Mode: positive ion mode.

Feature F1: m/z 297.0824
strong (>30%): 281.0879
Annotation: Reads as siloxane background ion. A better scan would help confirm this. Elutes at 2141 s. Energy setting: 35.

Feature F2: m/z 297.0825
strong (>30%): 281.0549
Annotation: Reads as siloxane background ion. A better scan would help confirm this. Elutes at 2144 s. Energy setting: 35.

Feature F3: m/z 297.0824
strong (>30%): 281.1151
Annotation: Reads as siloxane background ion. A better scan would help confirm this. Elutes at 2145 s. Energy setting: 35.

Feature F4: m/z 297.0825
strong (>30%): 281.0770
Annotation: Reads as siloxane background ion. A better scan would help confirm this. Elutes at 2148 s. Energy setting: 35.

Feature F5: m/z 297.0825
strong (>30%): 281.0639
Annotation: Reads as siloxane background ion. A better scan would help confirm this. Elutes at 2158 s. Energy setting: 35.

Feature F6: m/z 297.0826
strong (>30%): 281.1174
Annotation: Reads as siloxane background ion. A better scan would help confirm this. Elutes at 2150 s. Energy setting: 35.

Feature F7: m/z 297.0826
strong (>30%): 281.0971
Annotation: Reads as siloxane background ion. A better scan would help confirm this. Elutes at 2153 s. Energy setting: 35.

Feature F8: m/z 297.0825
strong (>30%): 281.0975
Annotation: Reads as siloxane background ion. A better scan would help confirm this. Elutes at 2155 s. Energy setting: 35.

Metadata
Listed for the study as a whole: Physcomitrium patens, blank sample
Acquired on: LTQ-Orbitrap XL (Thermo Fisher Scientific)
Sample metadata: treatment: 18O treatment; tissue: gametophore; organism: Physcomitrium patens; strain: Gransden
Dataset: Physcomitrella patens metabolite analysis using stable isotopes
